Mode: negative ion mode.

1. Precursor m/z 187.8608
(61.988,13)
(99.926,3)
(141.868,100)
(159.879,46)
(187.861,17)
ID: Reads as inorganic or metal-containing ion.

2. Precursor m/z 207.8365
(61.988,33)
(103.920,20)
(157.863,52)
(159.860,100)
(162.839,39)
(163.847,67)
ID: Reads as inorganic or metal-containing ion.

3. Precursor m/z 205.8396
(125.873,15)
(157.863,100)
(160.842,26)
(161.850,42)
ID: Reads as inorganic or metal-containing ion.

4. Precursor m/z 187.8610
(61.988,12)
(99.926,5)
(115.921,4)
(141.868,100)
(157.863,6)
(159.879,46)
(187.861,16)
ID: Reads as inorganic or metal-containing ion.

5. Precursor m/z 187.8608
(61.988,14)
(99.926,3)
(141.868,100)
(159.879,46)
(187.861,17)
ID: Reads as inorganic or metal-containing ion.

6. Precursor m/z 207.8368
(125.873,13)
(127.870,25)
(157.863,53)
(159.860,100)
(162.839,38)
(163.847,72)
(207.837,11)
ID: Reads as inorganic or metal-containing ion.

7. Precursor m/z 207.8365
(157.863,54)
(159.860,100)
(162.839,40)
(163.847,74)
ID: Reads as inorganic or metal-containing ion.

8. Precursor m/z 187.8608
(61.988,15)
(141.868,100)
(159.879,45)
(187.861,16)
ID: Reads as inorganic or metal-containing ion.

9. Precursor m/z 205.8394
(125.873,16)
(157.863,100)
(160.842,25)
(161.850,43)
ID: Reads as inorganic or metal-containing ion.

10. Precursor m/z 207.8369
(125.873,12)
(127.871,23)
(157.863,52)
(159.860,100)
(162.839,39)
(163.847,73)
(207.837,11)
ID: Reads as inorganic or metal-containing ion.

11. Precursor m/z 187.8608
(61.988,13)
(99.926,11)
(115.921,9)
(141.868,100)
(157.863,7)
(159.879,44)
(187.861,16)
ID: Reads as inorganic or metal-containing ion.

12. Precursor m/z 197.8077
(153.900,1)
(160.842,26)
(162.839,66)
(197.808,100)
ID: Reads as inorganic or metal-containing ion. This scan alone may not settle the call.

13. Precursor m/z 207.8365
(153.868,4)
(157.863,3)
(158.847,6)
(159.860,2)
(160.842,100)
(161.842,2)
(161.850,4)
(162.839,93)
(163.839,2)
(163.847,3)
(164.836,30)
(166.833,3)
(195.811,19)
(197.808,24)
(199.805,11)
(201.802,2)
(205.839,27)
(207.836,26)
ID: Reads as inorganic or metal-containing ion.

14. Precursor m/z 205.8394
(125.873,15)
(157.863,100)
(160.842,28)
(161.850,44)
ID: Reads as inorganic or metal-containing ion.

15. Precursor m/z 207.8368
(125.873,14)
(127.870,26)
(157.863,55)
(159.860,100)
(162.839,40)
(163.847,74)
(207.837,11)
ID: Reads as inorganic or metal-containing ion.

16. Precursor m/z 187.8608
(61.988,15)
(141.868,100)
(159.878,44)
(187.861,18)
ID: Reads as inorganic or metal-containing ion.
